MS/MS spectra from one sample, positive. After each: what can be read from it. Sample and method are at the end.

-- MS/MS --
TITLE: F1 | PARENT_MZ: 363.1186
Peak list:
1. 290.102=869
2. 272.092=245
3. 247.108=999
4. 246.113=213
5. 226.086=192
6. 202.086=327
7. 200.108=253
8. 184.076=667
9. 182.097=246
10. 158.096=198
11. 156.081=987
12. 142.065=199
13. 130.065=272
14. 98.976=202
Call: Tentative formulas, best first: C17H19N2O7+ (96% of fragment height). If right, neutral C17H18N2O7, [M+H]+. Assuming C17H19N2O7+: peaks explained: 290.102 C15H16NO5+, 272.092 C15H14NO4+, 247.108 C13H15N2O3+, 246.113 C14H16NO3+, 226.086 C14H12NO2+, 202.086 C12H12NO2+, 200.108 C13H14NO+, 184.076 C12H10NO+, 182.097 C13H12N+, 158.096 C11H12N+, 156.081 C11H10N+, 142.065 C10H8N+, 130.065 C9H8N+. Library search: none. CE 27.5.

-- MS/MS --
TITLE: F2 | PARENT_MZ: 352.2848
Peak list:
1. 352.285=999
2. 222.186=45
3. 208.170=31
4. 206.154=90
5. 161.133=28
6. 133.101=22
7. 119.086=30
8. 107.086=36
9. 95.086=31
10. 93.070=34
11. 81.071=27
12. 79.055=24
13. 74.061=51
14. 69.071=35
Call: Likely formula C21H37NO3 ([M+H]+, ion C21H38NO3+). Confidence 0.84. CE 27.5.
Fragment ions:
  69.071 C5H9+
  74.061 C3H8NO+
  79.055 C6H7+
  81.071 C6H9+
  93.070 C7H9+
  95.086 C7H11+
  107.086 C8H11+
  119.086 C9H11+
  133.101 C10H13+
  161.133 C12H17+ (C9H21NO3 lost)
  206.154 C13H20NO+ (C8H18O2 lost)
  208.170 C13H22NO+ (C8H16O2 lost)
  222.186 C14H24NO+ (C7H14O2 lost)
  352.285 C21H38NO3+ precursor

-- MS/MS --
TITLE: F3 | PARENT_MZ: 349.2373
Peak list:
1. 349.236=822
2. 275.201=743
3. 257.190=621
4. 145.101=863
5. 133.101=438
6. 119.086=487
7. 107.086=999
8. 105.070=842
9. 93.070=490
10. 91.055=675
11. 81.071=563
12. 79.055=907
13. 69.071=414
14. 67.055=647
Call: Fragments with one fitting formula: 145.101 C11H13+, 133.101 C10H13+, 119.086 C9H11+, 107.086 C8H11+, 105.070 C8H9+, 93.070 C7H9+, 91.055 C7H7+. Commonly read as 91.055 (benzyl or tropylium), though other structures fit. No formula scored well. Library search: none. CE 27.5.

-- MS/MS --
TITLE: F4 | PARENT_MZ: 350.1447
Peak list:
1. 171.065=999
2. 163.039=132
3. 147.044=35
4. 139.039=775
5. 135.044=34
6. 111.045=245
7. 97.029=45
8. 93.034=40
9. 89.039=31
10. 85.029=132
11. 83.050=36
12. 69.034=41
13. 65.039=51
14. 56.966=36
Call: Tentatively COc1ccc(O)c(OC2OC(CO)C(O)C(O)C2O)c1OC or a related isomer (C14H20O9, [M+NH4]+). Confidence 0.51. CE 27.5.
Chance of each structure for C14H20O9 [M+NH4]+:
  Koaburaside, COc1cc(OC2OC(CO)C(O)C(O)C2O)cc(OC)c1O (23%)
  Leonuriside A, COc1cc(O)cc(OC)c1OC1OC(CO)C(O)C(O)C1O (10%)
  COc1ccc(O)c(OC2OC(CO)C(O)C(O)C2O)c1OC (5%)
  not listed (62%)
Fragment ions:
  65.039 C5H5+
  69.034 C4H5O+
  85.029 C4H5O2+
  93.034 C6H5O+
  97.029 C5H5O2+
  111.045 C6H7O2+
  139.039 C7H7O3+
  163.039 C9H7O3+ (C5H17NO6 lost)
  171.065 C8H11O4+ (C6H13NO5 lost)

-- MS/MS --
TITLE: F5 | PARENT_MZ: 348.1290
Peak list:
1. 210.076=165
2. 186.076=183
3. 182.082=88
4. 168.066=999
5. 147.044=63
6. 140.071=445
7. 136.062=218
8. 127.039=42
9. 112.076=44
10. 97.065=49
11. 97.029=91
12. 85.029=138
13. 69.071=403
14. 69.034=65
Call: Likely formula C14H21NO9 ([M+H]+, ion C14H22NO9+). Confidence 0.85. CE 27.5.
Fragment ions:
  69.034 C4H5O+
  69.071 C5H9+
  85.029 C4H5O2+
  97.029 C5H5O2+
  97.065 C6H9O+
  112.076 C6H10NO+
  127.039 C6H7O3+
  140.071 C7H10NO2+
  147.044 C9H7O2+
  168.066 C8H10NO3+ (C6H12O6 lost)
  182.082 C9H12NO3+ (C5H10O6 lost)
  186.076 C8H12NO4+ (C6H10O5 lost)
  210.076 C10H12NO4+ (C4H10O5 lost)

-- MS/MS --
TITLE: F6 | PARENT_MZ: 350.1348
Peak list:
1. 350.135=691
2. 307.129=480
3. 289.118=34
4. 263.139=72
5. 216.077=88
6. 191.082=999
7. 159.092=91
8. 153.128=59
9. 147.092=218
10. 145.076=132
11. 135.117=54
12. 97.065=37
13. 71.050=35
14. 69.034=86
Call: Likely formula C16H19N3O6 ([M+H]+, ion C16H20N3O6+). Confidence 0.75. CE 27.5.
Fragment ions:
  69.034 C4H5O+
  135.117 C10H15+
  145.076 C9H9N2+
  147.092 C9H11N2+
  153.128 C10H17O+ (C6H3N3O5 lost)
  159.092 C10H11N2+ (C6H9NO6 lost)
  191.082 C10H11N2O2+ (C6H9NO4 lost)
  216.077 C11H10N3O2+ (C5H10O4 lost)
  263.139 C14H19N2O3+ (C2HNO3 lost)
  307.129 C15H19N2O5+ (HNCO lost)
  350.135 C16H20N3O6+ precursor

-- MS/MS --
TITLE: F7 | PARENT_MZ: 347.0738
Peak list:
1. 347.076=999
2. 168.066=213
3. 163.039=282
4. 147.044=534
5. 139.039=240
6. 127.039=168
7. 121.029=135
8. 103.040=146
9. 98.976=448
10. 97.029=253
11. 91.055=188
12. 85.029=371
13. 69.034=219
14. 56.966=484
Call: Fragments with one fitting formula: 168.066 C8H10NO3+, 139.039 C7H7O3+, 127.039 C6H7O3+, 103.040 C4H7O3+, 91.055 C7H7+, 85.029 C4H5O2+. Commonly read as 91.055 (benzyl or tropylium), though other structures fit. No formula scored well. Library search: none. CE 27.5.

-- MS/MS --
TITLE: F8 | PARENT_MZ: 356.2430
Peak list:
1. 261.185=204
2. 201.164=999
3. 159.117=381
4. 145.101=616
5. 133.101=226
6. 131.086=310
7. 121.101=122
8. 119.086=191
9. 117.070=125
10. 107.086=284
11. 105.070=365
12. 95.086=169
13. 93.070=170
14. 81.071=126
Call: Likely formula C19H30O5 ([M+NH4]+, ion C19H34NO5+). Confidence 0.99. CE 27.5.
Fragment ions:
  81.071 C6H9+
  93.070 C7H9+
  95.086 C7H11+
  105.070 C8H9+
  107.086 C8H11+
  117.070 C9H9+
  119.086 C9H11+
  121.101 C9H13+
  131.086 C10H11+
  133.101 C10H13+
  145.101 C11H13+
  159.117 C12H15+ (C7H19NO5 lost)
  261.185 C17H25O2+ (C2H9NO3 lost)

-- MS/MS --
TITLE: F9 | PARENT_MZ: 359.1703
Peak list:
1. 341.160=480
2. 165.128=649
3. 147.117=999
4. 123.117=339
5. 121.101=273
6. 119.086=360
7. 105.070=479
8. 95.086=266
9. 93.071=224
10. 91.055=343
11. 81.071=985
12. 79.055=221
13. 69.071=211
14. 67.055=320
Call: Likely formula C17H26O8 ([M+H]+, ion C17H27O8+). Confidence 0.84. CE 27.5.
Fragment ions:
  67.055 C5H7+
  69.071 C5H9+
  79.055 C6H7+
  81.071 C6H9+
  91.055 C7H7+
  93.071 C7H9+
  95.086 C7H11+
  105.070 C8H9+
  119.086 C9H11+
  121.101 C9H13+
  123.117 C9H15+
  147.117 C11H15+
  165.128 C11H17O+ (C6H10O7 lost)
  341.160 C17H25O7+ (H2O lost)

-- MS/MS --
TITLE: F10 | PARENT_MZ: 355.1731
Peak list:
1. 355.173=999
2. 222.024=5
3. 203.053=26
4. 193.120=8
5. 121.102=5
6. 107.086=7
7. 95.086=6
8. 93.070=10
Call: Likely formula C16H28O7 ([M+Na]+, ion C16H28NaO7+). Confidence 0.72. CE 27.5.
Chance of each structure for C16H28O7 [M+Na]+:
  C=CC(C)(O)CCC=C(C)COC1OC(CO)C(O)C(O)C1O (14%)
  CC1(C)C2CC(OC3OC(CO)C(O)C(O)C3O)C1(C)CC2O (8%)
  p-Menth-8-ene-2,10-diol 2-glucoside, C=C(CO)C1CCC(C)C(OC2OC(CO)C(O)C(O)C2O)C1 (8%)
  not listed (70%)
Fragment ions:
  93.070 C7H9+
  95.086 C7H11+
  107.086 C8H11+
  121.102 C9H13+
  193.120 C10H18NaO2+ (C6H10O5 lost)
  203.053 C6H12NaO6+ (C10H16O lost)
  355.173 C16H28NaO7+ precursor

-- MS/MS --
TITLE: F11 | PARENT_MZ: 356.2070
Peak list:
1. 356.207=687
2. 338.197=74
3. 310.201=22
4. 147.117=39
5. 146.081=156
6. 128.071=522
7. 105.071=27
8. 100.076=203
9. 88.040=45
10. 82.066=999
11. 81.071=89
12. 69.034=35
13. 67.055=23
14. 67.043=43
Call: Likely formula C18H29NO6 ([M+H]+, ion C18H30NO6+). Confidence 0.85. CE 27.5.
Fragment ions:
  81.071 C6H9+
  82.066 C5H8N+
  88.040 C3H6NO2+
  100.076 C5H10NO+
  128.071 C6H10NO2+
  146.081 C6H12NO3+
  338.197 C18H28NO5+ (H2O lost)
  356.207 C18H30NO6+ precursor

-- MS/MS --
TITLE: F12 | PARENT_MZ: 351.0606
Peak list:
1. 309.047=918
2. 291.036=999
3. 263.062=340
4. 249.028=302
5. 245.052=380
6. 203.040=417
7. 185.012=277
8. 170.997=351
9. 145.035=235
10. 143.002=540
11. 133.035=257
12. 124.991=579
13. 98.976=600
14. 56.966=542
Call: Reads as metal adduct ion. Confidence 0.60. CE 27.5.

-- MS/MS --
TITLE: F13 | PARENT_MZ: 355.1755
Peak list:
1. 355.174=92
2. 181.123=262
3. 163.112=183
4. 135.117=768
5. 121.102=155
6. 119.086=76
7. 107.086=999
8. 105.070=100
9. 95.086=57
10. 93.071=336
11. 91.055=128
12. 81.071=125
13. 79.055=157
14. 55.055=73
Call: Tentative formulas, best first: C18H27O7+ (78% of fragment height). If right, neutral C18H26O7, [M+H]+. Assuming C18H27O7+: main product ions: 181.123 C11H17O2+, 163.112 C11H15O+, 135.117 C10H15+, 121.102 C9H13+, 119.086 C9H11+, 107.086 C8H11+, 105.070 C8H9+, 95.086 C7H11+, 93.071 C7H9+, 91.055 C7H7+, 81.071 C6H9+, 79.055 C6H7+, 55.055 C4H7+. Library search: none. CE 27.5.

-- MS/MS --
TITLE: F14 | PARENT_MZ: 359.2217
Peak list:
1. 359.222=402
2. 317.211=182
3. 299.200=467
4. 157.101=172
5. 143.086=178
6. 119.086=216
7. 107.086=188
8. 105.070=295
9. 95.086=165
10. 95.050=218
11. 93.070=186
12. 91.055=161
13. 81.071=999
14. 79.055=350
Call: Likely formula C22H30O4 ([M+H]+, ion C22H31O4+). Confidence 0.83. CE 27.5.
Chance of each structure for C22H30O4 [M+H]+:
  Canrenoic acid, CC12CCC(=O)C=C1C=CC1C2CCC2(C)C1CCC2(O)CCC(=O)O (14%)
  not listed (86%)
Fragment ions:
  79.055 C6H7+
  81.071 C6H9+
  91.055 C7H7+
  93.070 C7H9+
  95.050 C6H7O+
  95.086 C7H11+
  105.070 C8H9+
  107.086 C8H11+
  119.086 C9H11+
  143.086 C11H11+
  157.101 C12H13+
  299.200 C20H27O2+ (C2H4O2 lost)
  317.211 C20H29O3+ (C2H2O lost)
  359.222 C22H31O4+ precursor

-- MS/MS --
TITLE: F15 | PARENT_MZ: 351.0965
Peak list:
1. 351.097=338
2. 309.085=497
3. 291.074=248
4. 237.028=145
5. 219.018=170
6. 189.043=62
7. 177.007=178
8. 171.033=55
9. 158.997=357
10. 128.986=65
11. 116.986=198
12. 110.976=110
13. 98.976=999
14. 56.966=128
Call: Probably not a sample metabolite as such: calcium adduct ion, CaC12H23O9+. Confidence 0.72. CE 27.5.

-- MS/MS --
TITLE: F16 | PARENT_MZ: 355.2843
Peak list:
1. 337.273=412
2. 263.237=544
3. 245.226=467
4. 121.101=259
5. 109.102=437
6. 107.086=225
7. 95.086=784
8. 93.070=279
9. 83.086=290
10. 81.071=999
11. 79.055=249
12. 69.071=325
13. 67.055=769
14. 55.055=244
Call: Likely formula C21H38O4 ([M+H]+, ion C21H39O4+). Confidence 0.97. CE 27.5.
Fragment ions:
  55.055 C4H7+
  67.055 C5H7+
  69.071 C5H9+
  79.055 C6H7+
  81.071 C6H9+
  83.086 C6H11+
  93.070 C7H9+
  95.086 C7H11+
  107.086 C8H11+
  109.102 C8H13+
  121.101 C9H13+
  245.226 C18H29+ (C3H10O4 lost)
  263.237 C18H31O+ (C3H8O3 lost)
  337.273 C21H37O3+ (H2O lost)

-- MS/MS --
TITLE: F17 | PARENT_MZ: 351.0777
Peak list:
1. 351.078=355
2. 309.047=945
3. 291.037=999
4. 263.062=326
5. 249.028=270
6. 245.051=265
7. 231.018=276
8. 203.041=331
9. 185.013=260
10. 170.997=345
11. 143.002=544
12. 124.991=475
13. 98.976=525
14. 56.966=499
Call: Probably not a sample metabolite as such: calcium adduct ion, CaC10H21N3O6S+. Confidence 0.55. CE 27.5.

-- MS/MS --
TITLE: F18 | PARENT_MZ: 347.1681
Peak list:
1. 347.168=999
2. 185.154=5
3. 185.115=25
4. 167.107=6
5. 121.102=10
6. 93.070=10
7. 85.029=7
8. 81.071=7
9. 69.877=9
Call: Losses from the precursor: C6H10O5 to 185.115. Fragments with one fitting formula: 121.102 C9H13+, 93.070 C7H9+, 85.029 C4H5O2+, 81.071 C6H9+. Tentative formulas, best first: C14H28NaO8+ (88% of fragment height). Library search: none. CE 27.5.

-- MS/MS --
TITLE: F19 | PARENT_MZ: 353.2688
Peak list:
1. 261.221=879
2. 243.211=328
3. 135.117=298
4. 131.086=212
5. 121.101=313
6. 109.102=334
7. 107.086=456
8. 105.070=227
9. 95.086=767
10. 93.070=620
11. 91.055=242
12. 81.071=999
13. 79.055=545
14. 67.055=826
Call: A weak lead: MG 18:3, C21H36O4, [M+H]+. Confidence 0.57. CE 27.5.
Fragment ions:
  67.055 C5H7+
  79.055 C6H7+
  81.071 C6H9+
  91.055 C7H7+
  93.070 C7H9+
  95.086 C7H11+
  105.070 C8H9+
  107.086 C8H11+
  109.102 C8H13+
  121.101 C9H13+
  131.086 C10H11+
  135.117 C10H15+
  243.211 C18H27+ (C3H10O4 lost)
  261.221 C18H29O+ (C3H8O3 lost)

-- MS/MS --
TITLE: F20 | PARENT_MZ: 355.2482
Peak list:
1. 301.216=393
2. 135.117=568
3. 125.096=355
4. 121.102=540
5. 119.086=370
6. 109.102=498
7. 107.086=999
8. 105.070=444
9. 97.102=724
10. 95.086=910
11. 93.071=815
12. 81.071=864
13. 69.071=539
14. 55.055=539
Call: Fragments with one fitting formula: 135.117 C10H15+, 125.096 C8H13O+, 121.102 C9H13+, 119.086 C9H11+, 109.102 C8H13+, 107.086 C8H11+, 105.070 C8H9+, 97.102 C7H13+, 95.086 C7H11+, 93.071 C7H9+. No formula scored well. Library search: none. CE 27.5.

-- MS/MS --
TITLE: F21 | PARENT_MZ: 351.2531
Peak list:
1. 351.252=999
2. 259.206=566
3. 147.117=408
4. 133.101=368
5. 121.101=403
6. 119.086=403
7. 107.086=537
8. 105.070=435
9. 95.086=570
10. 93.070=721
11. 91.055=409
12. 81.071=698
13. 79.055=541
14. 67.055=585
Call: A weak lead: MG 18:3;O, C21H36O5, [M+H-H2O]+. Confidence 0.64. CE 27.5.
Fragment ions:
  67.055 C5H7+
  79.055 C6H7+
  81.071 C6H9+
  91.055 C7H7+
  93.070 C7H9+
  95.086 C7H11+
  105.070 C8H9+
  107.086 C8H11+
  119.086 C9H11+
  121.101 C9H13+
  133.101 C10H13+
  147.117 C11H15+
  259.206 C18H27O+ (C3H8O3 lost)
  351.252 C21H35O4+ precursor

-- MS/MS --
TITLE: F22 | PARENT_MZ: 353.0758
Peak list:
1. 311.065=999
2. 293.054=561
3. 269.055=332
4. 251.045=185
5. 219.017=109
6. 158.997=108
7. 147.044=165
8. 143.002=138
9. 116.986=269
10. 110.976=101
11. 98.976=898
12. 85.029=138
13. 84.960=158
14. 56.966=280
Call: Probably not a sample metabolite as such: calcium adduct ion, CaC11H21O10+. Confidence 0.53. CE 27.5.

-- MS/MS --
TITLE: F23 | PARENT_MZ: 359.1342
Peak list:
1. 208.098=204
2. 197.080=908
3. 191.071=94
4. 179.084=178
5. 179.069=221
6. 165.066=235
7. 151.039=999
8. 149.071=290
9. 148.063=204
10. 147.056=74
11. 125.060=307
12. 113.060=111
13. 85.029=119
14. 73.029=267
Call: Fragments with one fitting formula: 125.060 C7H9O2+, 113.060 C6H9O2+. No formula scored well. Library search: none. CE 27.5.

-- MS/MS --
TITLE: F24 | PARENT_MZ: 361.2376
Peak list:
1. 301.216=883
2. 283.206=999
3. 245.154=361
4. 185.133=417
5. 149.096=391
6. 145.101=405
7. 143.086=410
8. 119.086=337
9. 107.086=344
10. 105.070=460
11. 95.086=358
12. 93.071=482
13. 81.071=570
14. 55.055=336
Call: Likely formula C22H32O4 ([M+H]+, ion C22H33O4+). Confidence 0.72. CE 27.5.
Fragment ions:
  55.055 C4H7+
  81.071 C6H9+
  93.071 C7H9+
  95.086 C7H11+
  105.070 C8H9+
  107.086 C8H11+
  119.086 C9H11+
  143.086 C11H11+
  145.101 C11H13+
  149.096 C10H13O+
  185.133 C14H17+ (C8H16O4 lost)
  245.154 C16H21O2+ (C6H12O2 lost)
  283.206 C20H27O+ (C2H6O3 lost)
  301.216 C20H29O2+ (C2H4O2 lost)

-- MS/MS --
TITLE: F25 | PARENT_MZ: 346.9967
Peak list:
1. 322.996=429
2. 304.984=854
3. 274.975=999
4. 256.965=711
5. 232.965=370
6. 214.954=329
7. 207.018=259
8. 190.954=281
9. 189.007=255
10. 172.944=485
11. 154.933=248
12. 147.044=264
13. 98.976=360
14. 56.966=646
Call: Reads as inorganic or metal-containing ion. Confidence 0.65. CE 27.5.

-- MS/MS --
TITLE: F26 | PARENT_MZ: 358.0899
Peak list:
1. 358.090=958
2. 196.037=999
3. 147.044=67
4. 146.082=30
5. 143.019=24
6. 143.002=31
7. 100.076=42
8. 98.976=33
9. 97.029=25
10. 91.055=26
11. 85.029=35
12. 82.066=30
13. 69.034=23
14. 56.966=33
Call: Losses from the precursor: C6H10O5 to 196.037. Tentative formulas, best first: C16H17NNaO7+ (69% of fragment height). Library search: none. CE 27.5.

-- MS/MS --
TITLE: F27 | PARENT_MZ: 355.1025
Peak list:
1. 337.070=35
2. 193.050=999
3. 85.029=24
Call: Tentatively Scopolin, COc1cc2ccc(=O)oc2cc1OC1OC(CO)C(O)C(O)C1O or a related isomer (C16H18O9, [M+H]+). Confidence 0.62. CE 27.5.
Chance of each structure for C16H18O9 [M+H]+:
  Scopolin, COc1cc2ccc(=O)oc2cc1OC1OC(CO)C(O)C(O)C1O (62%)
  Magnolioside, COc1cc2oc(=O)ccc2cc1OC1OC(CO)C(O)C(O)C1O (5%)
  not listed (33%)
Fragment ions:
  193.050 C10H9O4+ (C6H10O5 lost)

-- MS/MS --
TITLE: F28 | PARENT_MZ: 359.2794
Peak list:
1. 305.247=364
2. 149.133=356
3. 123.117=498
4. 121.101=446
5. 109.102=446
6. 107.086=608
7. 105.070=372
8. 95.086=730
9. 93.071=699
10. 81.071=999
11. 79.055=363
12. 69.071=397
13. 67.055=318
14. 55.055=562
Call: Likely formula C20H38O5 ([M+H]+, ion C20H39O5+). Confidence 0.80. CE 27.5.
Fragment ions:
  55.055 C4H7+
  67.055 C5H7+
  69.071 C5H9+
  79.055 C6H7+
  81.071 C6H9+
  93.071 C7H9+
  95.086 C7H11+
  105.070 C8H9+
  107.086 C8H11+
  109.102 C8H13+
  121.101 C9H13+
  123.117 C9H15+
  149.133 C11H17+
  305.247 C20H33O2+ (3 H2O lost)

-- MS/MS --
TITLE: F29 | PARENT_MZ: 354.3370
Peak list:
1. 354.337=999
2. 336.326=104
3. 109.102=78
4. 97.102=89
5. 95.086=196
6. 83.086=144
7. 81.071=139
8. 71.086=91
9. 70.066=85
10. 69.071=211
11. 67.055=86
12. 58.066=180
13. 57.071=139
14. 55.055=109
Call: Likely formula C22H43NO2 ([M+H]+, ion C22H44NO2+). Confidence 0.75. CE 27.5.
Fragment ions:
  55.055 C4H7+
  57.071 C4H9+
  58.066 C3H8N+
  67.055 C5H7+
  69.071 C5H9+
  70.066 C4H8N+
  71.086 C5H11+
  81.071 C6H9+
  83.086 C6H11+
  95.086 C7H11+
  97.102 C7H13+
  109.102 C8H13+
  336.326 C22H42NO+ (H2O lost)
  354.337 C22H44NO2+ precursor

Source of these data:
Source given for the study: Biancaea decapetala
Instrument: Q Exactive
Data set: Reference metabolome of Biancaea decapetala, several tissues, redundant spectra removed
